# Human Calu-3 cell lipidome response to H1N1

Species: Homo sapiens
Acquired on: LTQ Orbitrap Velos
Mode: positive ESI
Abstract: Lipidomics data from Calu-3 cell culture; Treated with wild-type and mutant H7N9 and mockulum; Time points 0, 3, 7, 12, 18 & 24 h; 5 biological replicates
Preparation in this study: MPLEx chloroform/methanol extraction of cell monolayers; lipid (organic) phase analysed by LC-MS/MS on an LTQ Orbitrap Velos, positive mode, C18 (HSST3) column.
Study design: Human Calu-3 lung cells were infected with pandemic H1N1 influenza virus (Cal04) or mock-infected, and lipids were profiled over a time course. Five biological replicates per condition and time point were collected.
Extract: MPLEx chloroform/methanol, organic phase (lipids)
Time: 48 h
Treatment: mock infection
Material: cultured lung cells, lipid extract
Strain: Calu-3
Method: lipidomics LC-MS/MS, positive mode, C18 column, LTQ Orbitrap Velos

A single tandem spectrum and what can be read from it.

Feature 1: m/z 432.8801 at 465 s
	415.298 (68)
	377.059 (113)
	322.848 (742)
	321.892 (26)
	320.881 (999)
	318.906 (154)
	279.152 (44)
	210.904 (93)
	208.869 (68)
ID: Likely inorganic or metal-containing ion. This scan alone may not settle the call. Estimated probability 0.78.
